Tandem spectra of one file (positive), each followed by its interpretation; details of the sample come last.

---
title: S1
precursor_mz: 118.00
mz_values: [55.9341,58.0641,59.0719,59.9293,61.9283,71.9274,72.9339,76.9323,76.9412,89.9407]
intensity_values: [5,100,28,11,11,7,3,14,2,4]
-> Reads as inorganic or metal-containing ion. A better scan would help confirm this. Estimated probability 0.78. Observed at 16.8 min.

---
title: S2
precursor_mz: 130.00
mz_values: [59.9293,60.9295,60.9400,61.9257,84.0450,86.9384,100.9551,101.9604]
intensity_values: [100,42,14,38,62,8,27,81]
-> Reads as inorganic or metal-containing ion. Estimated probability 0.80. Observed at 16.8 min.

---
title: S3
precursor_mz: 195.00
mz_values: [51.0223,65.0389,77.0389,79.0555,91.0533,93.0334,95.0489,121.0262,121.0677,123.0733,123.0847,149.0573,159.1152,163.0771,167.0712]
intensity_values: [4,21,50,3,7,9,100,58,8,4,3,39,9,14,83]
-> Not annotated. Observed at 16.8 min.

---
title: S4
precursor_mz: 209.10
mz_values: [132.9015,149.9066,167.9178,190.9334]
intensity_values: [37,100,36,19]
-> Reads as inorganic or metal-containing ion. A better scan would help confirm this. Estimated probability 0.78. Observed at 16.8 min.

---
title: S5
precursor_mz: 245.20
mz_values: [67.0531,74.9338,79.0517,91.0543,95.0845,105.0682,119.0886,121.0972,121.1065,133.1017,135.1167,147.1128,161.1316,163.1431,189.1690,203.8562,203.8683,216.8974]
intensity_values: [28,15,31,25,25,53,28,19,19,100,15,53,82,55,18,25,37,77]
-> Reads as inorganic or metal-containing ion. A better scan would help confirm this. Estimated probability 0.78. Observed at 16.8 min.

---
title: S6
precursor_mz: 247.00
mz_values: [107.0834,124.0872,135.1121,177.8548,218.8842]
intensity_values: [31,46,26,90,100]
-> Reads as inorganic or metal-containing ion. A better scan would help confirm this. Estimated probability 0.78. Observed at 16.8 min.

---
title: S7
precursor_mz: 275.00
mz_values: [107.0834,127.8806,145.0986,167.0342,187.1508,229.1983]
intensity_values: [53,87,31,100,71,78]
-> Reads as inorganic or metal-containing ion. A better scan would help confirm this. Estimated probability 0.78. Observed at 16.8 min.

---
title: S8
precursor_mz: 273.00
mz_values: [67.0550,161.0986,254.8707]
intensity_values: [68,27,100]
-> Reads as inorganic or metal-containing ion. A better scan would help confirm this. Estimated probability 0.78. Observed at 16.8 min.

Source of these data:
Organism or sample type: Mus musculus
Mass spectrometer: ABI Sciex 5600 TripleTOF
Study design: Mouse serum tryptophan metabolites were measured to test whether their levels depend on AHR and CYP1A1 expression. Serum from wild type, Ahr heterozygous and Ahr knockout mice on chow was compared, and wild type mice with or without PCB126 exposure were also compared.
Material: serum
Genotype: Ahr knockout (Ahr-/-)
Treatment: none (chow diet)
This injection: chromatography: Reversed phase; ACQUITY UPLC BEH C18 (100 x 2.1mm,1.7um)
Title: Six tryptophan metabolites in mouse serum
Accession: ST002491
